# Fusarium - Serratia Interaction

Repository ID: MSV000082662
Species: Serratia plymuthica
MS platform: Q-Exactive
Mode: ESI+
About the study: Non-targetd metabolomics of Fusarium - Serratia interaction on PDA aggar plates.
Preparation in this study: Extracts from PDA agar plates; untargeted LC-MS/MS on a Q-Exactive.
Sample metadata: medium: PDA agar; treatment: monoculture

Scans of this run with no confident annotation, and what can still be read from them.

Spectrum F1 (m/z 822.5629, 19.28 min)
81.070|3;86.097|39 C5H12N+;91.909|3;146.982|44 C2H5NaO4P+
184.074|3;221.227|2;225.162|2;639.496|100
763.488|48 C41H73NaO9P+;822.562|24 C44H82NNaO9P+ precursor
Annotation: Probably PC 36:3;O, C44H82NO9P, as [M+Na]+. (p = 0.78)

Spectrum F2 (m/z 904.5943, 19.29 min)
79.055|6 C6H7+;81.070|18 C6H9+;83.086|6 C6H11+;93.070|6 C7H9+
95.086|19 C7H11+;97.101|6 C7H13+;107.085|2;109.101|10 C8H13+
121.101|9 C9H13+;123.117|2;135.117|3;188.093|2
220.037|11 C7H11NO5P+;601.519|100 C39H69O4+
Annotation: Likely formula C47H86NO13P ([M+H]+, ion C47H87NO13P+). A better scan would help confirm this. (p = 0.91).
Chance of each structure for C47H86NO13P [M+H]+: CCCCCC=CCC=CCCCCCCCC(=O)OC(COC(=O)CCCCCCCC=CCCCCCCCC)COP(=O)(O)OCCNCC1(O)OCC(O)C(O)C1O (in silico) (0.19); CCCCCC=CCC=CCC=CCCCCCCC(=O)OC(COC(=O)CCCCCCCCCCCCCCC)COP(=O)(O)OCCNCC1(O)OCC(O)C(O)C1O (0.06); none of these (0.75)

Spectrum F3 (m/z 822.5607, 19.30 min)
81.070|4;86.097|32 C5H12N+;93.070|2;95.085|3
109.101|3;128.998|2;146.982|36 C2H5NaO4P+;183.875|3
346.391|2;359.905|3;520.818|2;590.756|3
639.395|5;639.496|100;763.488|42 C41H73NaO9P+;816.096|3
822.568|18 C44H82NNaO9P+ precursor
Annotation: Ion formula probably C44H82NNaO9P+. (p = 0.78)

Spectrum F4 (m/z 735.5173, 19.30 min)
81.070|12 C6H9+;83.086|12 C6H11+;85.101|4 C6H13+;93.070|3
95.086|25 C7H11+;97.101|12 C7H13+;109.101|9 C8H13+;111.118|2
121.101|10 C9H13+;123.117|4 C9H15+;135.117|3;149.133|2
233.227|3;239.238|4;251.237|3;313.273|3
325.273|4;345.174|2;356.970|2;433.674|2
563.504|100 C36H67O4+
Annotation: Ion formula probably C39H76O10P+. (p = 0.69)

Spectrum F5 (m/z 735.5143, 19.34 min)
81.070|13 C6H9+;83.086|13 C6H11+;85.101|3;93.070|3
95.085|17 C7H11+;97.101|8 C7H13+;109.101|9 C8H13+;121.101|8 C9H13+
135.117|4;149.133|3;155.011|3;222.236|2
251.236|2;257.723|2;313.271|3;563.504|100 C36H67O4+
594.546|3
Annotation: Ion formula probably C39H76O10P+. (p = 0.69)

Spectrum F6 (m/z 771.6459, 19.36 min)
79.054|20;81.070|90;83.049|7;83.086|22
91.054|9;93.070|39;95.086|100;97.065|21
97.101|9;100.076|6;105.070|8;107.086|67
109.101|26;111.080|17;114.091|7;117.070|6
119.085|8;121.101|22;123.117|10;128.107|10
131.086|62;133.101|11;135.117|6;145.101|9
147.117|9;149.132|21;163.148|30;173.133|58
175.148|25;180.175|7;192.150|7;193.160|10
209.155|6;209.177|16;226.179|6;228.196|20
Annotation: Small ions: 173.133 C13H17+, 163.148 C12H19+, 149.132 C11H17+, 147.117 C11H15+, 145.101 C11H13+, 135.117 C10H15+, 133.101 C10H13+, 131.086 C10H11+, 128.107 C7H14NO+, 123.117 C9H15+, 121.101 C9H13+, 119.085 C9H11+, 117.070 C9H9+, 114.091 C6H12NO+, 111.080 C7H11O+, 109.101 C8H13+, 107.086 C8H11+, 105.070 C8H9+, 100.076 C5H10NO+, 97.101 C7H13+, 97.065 C6H9O+, 95.086 C7H11+, 93.070 C7H9+, 91.054 C7H7+, 83.086 C6H11+, 83.049 C5H7O+, 81.070 C6H9+, 79.054 C6H7+.

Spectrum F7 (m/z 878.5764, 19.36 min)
79.054|3;81.070|19 C6H9+;83.086|7 C6H11+;85.101|5 C6H13+
91.054|3;93.070|4;95.086|19 C7H11+;97.101|4 C7H13+
107.086|3;109.101|11 C8H13+;121.101|3;122.060|3
123.117|5 C9H15+;137.133|3;152.071|3;188.092|10 C8H14NO4+
220.037|17 C7H11NO5P+;239.238|3;263.238|2;268.057|3
286.068|3;304.079|4;575.504|100 C37H67O4+
Annotation: [M+H]+ of C45H84NO13P; a weak lead is CCCCCC=CCC=CCCCCCCCC(=O)OC(COC(=O)CCCCCCCCCCCCCCC)COP(=O)(O)OCCNCC1(O)OCC(O)C(O)C1O or something close to it. A better scan would help confirm this. (p = 0.58).
Chance of each structure for C45H84NO13P [M+H]+: CCCCCC=CCC=CCCCCCCCC(=O)OC(COC(=O)CCCCCCCCCCCCCCC)COP(=O)(O)OCCNCC1(O)OCC(O)C(O)C1O (0.58); none of these (0.42)

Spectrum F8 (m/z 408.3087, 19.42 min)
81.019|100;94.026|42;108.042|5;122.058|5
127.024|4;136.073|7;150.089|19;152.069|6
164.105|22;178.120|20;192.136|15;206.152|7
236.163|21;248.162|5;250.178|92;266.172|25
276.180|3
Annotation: Tentative formulas, best first: C22H43NNaO4+, score 0.10.
